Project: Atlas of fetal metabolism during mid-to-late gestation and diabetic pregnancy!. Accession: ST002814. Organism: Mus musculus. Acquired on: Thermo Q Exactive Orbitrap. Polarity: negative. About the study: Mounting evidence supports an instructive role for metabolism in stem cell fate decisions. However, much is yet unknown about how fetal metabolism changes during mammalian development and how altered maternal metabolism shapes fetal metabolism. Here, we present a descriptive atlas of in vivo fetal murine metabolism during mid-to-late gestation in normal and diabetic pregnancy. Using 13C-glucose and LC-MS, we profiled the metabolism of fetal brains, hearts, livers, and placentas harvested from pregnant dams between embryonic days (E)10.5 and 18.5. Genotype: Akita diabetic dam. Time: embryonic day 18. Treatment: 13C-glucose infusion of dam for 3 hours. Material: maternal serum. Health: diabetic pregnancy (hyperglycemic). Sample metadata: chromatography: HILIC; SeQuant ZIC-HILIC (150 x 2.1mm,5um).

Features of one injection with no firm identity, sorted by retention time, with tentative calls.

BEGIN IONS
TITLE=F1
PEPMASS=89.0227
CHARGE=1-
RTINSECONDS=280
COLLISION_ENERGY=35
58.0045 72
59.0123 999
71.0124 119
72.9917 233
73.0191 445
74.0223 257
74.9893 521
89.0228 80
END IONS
Neutral losses: H2O to 71.0124, CH2O to 59.0123. No formula scored well. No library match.

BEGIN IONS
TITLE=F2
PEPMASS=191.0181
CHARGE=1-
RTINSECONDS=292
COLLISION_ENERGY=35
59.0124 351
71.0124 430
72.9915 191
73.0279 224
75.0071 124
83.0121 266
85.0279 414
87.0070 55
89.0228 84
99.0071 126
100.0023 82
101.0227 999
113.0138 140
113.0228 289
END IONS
The ion is C6H7O7-. A better scan would help confirm this. Much of the strong signal is not assigned to this ion.

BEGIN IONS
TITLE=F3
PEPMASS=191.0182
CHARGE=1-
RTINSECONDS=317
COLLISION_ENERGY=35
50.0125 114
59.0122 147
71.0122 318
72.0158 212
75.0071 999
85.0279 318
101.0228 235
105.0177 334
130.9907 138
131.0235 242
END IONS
Ion formula probably C6H7O7-. A better scan would help confirm this. Much of the strong signal is not assigned to this ion.

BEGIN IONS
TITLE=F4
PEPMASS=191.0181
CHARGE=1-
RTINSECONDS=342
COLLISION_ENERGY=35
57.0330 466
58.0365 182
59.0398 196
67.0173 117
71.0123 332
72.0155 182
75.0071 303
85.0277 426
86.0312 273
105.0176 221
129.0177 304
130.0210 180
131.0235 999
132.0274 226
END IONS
The ion is C6H7O7-. A better scan would help confirm this. Much of the strong signal is not assigned to this ion.

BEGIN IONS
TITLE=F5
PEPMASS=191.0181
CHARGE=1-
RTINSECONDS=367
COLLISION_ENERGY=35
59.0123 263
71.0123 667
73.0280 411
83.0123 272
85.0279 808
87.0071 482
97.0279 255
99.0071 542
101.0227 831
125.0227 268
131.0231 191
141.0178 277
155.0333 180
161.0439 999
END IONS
Ion formula probably C6H7O7-. A better scan would help confirm this. Much of the strong signal is not assigned to this ion.

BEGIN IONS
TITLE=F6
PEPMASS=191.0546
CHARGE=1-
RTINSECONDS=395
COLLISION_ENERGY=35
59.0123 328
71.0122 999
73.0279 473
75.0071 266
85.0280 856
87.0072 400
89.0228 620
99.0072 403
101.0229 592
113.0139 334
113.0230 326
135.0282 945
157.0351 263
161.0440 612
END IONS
Ion formula probably C7H11O6-. Much of the strong signal is not assigned to this ion. The spectrum may be mixed.

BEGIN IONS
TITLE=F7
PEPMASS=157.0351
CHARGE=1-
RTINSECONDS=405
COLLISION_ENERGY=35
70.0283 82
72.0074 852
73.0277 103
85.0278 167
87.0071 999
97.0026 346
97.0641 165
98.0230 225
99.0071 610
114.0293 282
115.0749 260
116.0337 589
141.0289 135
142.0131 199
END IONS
[M-H]- of C4H6N4O3, probably Allantoin, NC(=O)NC1N=C(O)N=C1O. Likely class: Azoles. A better scan would help confirm this. (p = 0.87).
Possible structures for C4H6N4O3 [M-H]- (probability): 0.87 Allantoin, NC(=O)NC1N=C(O)N=C1O; 0.13 other

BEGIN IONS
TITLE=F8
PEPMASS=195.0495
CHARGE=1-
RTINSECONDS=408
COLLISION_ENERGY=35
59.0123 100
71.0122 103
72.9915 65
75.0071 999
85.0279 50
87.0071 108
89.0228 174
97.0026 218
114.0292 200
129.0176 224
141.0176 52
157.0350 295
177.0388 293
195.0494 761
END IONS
Ion formula probably C6H11O7-. A better scan would help confirm this. Much of the strong signal is not assigned to this ion.

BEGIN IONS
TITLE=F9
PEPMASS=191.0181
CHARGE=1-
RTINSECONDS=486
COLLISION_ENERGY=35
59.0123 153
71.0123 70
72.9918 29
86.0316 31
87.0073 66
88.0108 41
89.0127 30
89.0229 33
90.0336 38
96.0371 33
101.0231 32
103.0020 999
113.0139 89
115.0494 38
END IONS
C6H7O7-; most likely C6H8O7 as [M-H]-. No structure assigned. Much of the strong signal is not assigned to this ion.

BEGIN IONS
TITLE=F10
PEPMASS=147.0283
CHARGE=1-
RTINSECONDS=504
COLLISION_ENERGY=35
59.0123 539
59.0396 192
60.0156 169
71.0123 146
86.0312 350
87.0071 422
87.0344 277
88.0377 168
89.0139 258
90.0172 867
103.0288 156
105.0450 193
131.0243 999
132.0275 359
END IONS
The ion is C5H7O5-. A better scan would help confirm this. Much of the strong signal is not assigned to this ion.

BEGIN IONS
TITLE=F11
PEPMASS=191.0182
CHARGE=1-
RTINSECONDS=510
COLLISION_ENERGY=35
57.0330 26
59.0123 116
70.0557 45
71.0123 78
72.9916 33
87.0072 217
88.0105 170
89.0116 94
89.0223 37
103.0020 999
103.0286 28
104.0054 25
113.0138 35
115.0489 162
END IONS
Ion formula probably C6H7O7-. Much of the strong signal is not assigned to this ion.

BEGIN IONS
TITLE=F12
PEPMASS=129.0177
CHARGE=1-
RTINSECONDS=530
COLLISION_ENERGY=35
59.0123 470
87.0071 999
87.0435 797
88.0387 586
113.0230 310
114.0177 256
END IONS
Ion formula probably C5H5O4-. Much of the strong signal is not assigned to this ion.
